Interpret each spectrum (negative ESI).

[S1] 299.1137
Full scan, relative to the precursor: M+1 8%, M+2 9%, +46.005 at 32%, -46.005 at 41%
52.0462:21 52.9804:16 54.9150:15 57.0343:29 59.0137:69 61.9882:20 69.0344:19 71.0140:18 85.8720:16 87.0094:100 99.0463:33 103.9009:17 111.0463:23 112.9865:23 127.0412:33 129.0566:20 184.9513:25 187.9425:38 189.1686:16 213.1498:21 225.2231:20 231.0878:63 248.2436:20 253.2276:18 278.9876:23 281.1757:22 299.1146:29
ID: Tentative composition C14H19O7-. It comes off at 894 s. Collision energy 30.

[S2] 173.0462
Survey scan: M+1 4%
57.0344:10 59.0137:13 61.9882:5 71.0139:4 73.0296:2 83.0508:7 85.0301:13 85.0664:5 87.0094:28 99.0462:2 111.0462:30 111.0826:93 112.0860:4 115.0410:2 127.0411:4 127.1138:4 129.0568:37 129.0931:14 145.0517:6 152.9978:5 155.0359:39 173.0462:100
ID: The ion is C7H9O5-. (p = 0.91). It comes off at 899 s. Collision energy 30.
Assigned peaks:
57.0344 C3H5O-
59.0137 C2H3O2-
71.0139 C3H3O2-
83.0508 C5H7O- (C2H2O4 lost)
85.0301 C4H5O2- (C3H4O3 lost)
85.0664 C5H9O- (C2O4 lost)
87.0094 C3H3O3- (C4H6O2 lost)
111.0462 C6H7O2- (CH2O3 lost)
127.0411 C6H7O3- (CH2O2 lost)
129.0568 C6H9O3- (CO2 lost)
145.0517 C6H9O4- (CO lost)
155.0359 C7H7O4- (H2O lost)
173.0462 C7H9O5- (precursor)

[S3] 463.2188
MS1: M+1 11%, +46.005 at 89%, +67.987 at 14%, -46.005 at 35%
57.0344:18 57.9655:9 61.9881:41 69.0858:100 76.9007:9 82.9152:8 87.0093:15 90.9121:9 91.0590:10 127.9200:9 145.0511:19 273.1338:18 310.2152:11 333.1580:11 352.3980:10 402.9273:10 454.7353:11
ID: Fragments with one fitting formula: 87.0093 C3H3O3-, 57.0344 C3H5O-. No formula scored well. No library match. It comes off at 889 s. Collision energy 30.

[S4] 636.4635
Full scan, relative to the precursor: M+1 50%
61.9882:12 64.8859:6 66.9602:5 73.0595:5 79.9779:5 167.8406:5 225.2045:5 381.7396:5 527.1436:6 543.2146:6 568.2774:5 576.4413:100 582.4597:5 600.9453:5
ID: Tentative composition C40H62NO5-. (p = 0.69). It comes off at 906 s. Collision energy 30.
Assigned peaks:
576.4413 C38H58NO3- (C2H4O2 lost)

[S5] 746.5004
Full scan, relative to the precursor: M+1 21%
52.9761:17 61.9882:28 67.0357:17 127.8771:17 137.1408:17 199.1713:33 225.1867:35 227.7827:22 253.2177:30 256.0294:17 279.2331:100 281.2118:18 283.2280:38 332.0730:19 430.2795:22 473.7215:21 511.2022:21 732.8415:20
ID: Ranked ion formulas (unconfirmed): C46H68NO7-, score 0.53; C39H73NO10P-, score 0.18. Under C46H68NO7-: assigned ions: 430.2795 C22H40NO7-, 283.2280 C17H31O3-, 281.2118 C17H29O3-, 279.2331 C18H31O2-, 253.2177 C16H29O2-, 225.1867 C14H25O2-, 199.1713 C12H23O2-. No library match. It comes off at 903 s. Collision energy 30.

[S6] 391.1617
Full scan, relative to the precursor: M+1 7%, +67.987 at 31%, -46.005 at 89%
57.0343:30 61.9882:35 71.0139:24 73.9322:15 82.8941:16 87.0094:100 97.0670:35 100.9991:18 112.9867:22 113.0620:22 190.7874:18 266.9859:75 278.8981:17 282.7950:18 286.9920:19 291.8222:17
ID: Fragments with one fitting formula: 87.0094 C3H3O3-, 71.0139 C3H3O2-, 57.0343 C3H5O-. No formula scored well. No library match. It comes off at 906 s. Collision energy 30.

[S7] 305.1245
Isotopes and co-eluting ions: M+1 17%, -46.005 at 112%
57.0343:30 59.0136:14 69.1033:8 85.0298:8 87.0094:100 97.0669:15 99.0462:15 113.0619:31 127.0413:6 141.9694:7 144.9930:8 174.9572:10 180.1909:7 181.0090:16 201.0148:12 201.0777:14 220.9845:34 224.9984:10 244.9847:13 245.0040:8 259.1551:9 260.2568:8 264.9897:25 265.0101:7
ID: Tentative composition C13H21O8-. Another ion of the same compound would help confirm this. (p = 0.78). It comes off at 894 s. Collision energy 30.
Assigned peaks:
57.0343 C3H5O-
59.0136 C2H3O2-
85.0298 C4H5O2-
87.0094 C3H3O3-
97.0669 C6H9O-
99.0462 C5H7O2-
113.0619 C6H9O2-
201.0777 C9H13O5-

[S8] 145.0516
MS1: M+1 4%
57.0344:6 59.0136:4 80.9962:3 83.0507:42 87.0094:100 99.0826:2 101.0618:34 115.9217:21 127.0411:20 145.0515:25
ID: Tentative composition C6H9O4-. (p = 0.90). It comes off at 902 s. Collision energy 30.
Assigned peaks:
57.0344 C3H5O- (C3H4O3 lost)
83.0507 C5H7O- (CH2O3 lost)
87.0094 C3H3O3- (C3H6O lost)
101.0618 C5H9O2- (CO2 lost)
127.0411 C6H7O3- (H2O lost)
145.0515 C6H9O4- (precursor)

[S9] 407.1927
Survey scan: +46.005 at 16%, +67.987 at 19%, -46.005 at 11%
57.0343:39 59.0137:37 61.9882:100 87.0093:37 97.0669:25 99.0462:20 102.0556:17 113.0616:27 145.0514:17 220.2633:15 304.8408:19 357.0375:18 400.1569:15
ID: Fragments with one fitting formula: 113.0616 C6H9O2-, 102.0556 C4H8NO2-, 87.0093 C3H3O3-, 59.0137 C2H3O2-, 57.0343 C3H5O-. No formula scored well. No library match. It comes off at 905 s. Collision energy 30.

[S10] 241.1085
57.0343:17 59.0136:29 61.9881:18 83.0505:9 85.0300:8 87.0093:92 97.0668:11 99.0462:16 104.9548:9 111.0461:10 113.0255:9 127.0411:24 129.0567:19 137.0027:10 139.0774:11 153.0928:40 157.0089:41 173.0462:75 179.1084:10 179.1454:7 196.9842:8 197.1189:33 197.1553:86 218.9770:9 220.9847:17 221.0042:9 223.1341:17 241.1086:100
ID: Tentative composition C12H17O5-. Another ion of the same compound would help confirm this. (p = 0.74) The spectrum may be mixed. It comes off at 894 s. Collision energy 30.
Assigned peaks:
57.0343 C3H5O-
59.0136 C2H3O2-
83.0505 C5H7O-
85.0300 C4H5O2-
87.0093 C3H3O3-
97.0668 C6H9O-
99.0462 C5H7O2-
111.0461 C6H7O2-
113.0255 C5H5O3-
127.0411 C6H7O3-
129.0567 C6H9O3-
139.0774 C8H11O2-
153.0928 C9H13O2- (C3H4O3 lost)
173.0462 C7H9O5- (C5H8 lost)
179.1084 C11H15O2- (CH2O3 lost)
197.1189 C11H17O3- (CO2 lost)
241.1086 C12H17O5- (precursor)

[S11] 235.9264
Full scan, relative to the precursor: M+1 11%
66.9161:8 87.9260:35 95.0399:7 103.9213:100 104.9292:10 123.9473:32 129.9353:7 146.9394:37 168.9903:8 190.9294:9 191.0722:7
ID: Likely inorganic or metal-containing ion. (p = 0.80). It comes off at 894 s. Collision energy 30.

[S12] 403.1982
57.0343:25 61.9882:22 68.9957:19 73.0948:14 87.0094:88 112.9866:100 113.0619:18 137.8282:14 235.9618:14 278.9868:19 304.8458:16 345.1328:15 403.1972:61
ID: Fragments with one fitting formula: 87.0094 C3H3O3-, 57.0343 C3H5O-. No formula scored well. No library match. The spectrum may be mixed. It comes off at 894 s. Collision energy 30.

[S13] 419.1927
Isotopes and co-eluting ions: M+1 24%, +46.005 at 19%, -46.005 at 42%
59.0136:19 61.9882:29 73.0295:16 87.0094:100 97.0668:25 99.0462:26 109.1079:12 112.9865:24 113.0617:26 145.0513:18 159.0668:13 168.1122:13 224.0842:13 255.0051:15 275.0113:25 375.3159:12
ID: Reads as magnesium adduct ion (MgC18H34NO6Cl-). (p = 0.55). It comes off at 889 s. Collision energy 30.

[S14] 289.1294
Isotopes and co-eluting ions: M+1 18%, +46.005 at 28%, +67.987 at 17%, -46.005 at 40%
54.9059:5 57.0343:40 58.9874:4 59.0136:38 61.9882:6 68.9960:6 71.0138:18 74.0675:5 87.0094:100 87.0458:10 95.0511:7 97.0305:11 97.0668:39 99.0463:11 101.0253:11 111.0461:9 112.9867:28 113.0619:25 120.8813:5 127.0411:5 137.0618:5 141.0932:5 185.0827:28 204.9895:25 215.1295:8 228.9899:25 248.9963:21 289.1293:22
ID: Tentative composition C13H21O7-. (p = 0.72). It comes off at 888 s. Collision energy 30.
Assigned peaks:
57.0343 C3H5O-
59.0136 C2H3O2-
71.0138 C3H3O2-
87.0094 C3H3O3-
87.0458 C4H7O2-
95.0511 C6H7O-
97.0305 C5H5O2-
97.0668 C6H9O-
101.0253 C4H5O3-
111.0461 C6H7O2-
113.0619 C6H9O2-
127.0411 C6H7O3-
137.0618 C8H9O2-
185.0827 C9H13O4-
215.1295 C11H19O4- (C2H2O3 lost)
289.1293 C13H21O7- (precursor)

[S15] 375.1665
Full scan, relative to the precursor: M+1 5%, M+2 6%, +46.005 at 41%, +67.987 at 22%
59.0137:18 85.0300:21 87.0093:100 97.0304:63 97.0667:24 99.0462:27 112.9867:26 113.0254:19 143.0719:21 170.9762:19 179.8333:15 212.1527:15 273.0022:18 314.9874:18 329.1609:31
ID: Tentative composition C17H27O9-. (p = 0.81). It comes off at 899 s. Collision energy 30.
Assigned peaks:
59.0137 C2H3O2-
85.0300 C4H5O2-
87.0093 C3H3O3-
97.0304 C5H5O2-
97.0667 C6H9O-
99.0462 C5H7O2-
113.0254 C5H5O3-
143.0719 C7H11O3-
329.1609 C16H25O7- (CH2O2 lost)

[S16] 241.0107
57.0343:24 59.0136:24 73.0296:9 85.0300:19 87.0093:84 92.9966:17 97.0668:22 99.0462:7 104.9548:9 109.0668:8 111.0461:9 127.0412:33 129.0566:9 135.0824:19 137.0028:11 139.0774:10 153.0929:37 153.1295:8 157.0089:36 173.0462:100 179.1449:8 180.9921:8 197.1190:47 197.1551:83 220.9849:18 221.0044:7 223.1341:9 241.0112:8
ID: Fragments with one fitting formula: 87.0093 C3H3O3-, 85.0300 C4H5O2-, 73.0296 C3H5O2-, 59.0136 C2H3O2-, 57.0343 C3H5O-. No formula scored well. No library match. The spectrum may be mixed. It comes off at 906 s. Collision energy 30.

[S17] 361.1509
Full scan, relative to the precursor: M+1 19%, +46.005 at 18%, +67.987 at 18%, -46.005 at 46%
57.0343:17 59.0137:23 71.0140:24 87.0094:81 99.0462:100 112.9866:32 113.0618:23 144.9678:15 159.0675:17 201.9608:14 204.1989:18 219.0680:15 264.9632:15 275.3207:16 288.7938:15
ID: Fragments with one fitting formula: 87.0094 C3H3O3-, 71.0140 C3H3O2-, 59.0137 C2H3O2-, 57.0343 C3H5O-. No formula scored well. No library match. It comes off at 891 s. Collision energy 30.

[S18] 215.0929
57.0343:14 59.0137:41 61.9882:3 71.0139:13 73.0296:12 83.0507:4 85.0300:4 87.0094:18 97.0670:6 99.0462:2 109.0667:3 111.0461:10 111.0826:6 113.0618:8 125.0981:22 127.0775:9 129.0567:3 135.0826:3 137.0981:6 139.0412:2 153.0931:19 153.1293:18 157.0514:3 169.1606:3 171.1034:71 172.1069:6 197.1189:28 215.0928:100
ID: Tentative composition C10H15O5-. (p = 0.84) The spectrum may be mixed. It comes off at 903 s. Collision energy 30.
Assigned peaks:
57.0343 C3H5O-
59.0137 C2H3O2-
71.0139 C3H3O2-
73.0296 C3H5O2-
83.0507 C5H7O-
85.0300 C4H5O2-
87.0094 C3H3O3-
109.0667 C7H9O-
111.0461 C6H7O2-
113.0618 C6H9O2-
125.0981 C8H13O- (C2H2O4 lost)
129.0567 C6H9O3- (C4H6O2 lost)
135.0826 C9H11O- (CH4O4 lost)
137.0981 C9H13O- (CH2O4 lost)
153.0931 C9H13O2- (CH2O3 lost)
171.1034 C9H15O3- (CO2 lost)
215.0928 C10H15O5- (precursor)

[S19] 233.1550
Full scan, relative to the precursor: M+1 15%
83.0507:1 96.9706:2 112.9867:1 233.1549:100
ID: The ion is C15H21O2-. A better scan would help confirm this. It comes off at 902 s. Collision energy 30.

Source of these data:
Source: Homo sapiens
Mass spectrometer: Thermo Q Exactive Orbitrap
Material: pancreatic cancer cells
Extract: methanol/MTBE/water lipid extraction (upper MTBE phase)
Strain: MiaPaCa-2
Run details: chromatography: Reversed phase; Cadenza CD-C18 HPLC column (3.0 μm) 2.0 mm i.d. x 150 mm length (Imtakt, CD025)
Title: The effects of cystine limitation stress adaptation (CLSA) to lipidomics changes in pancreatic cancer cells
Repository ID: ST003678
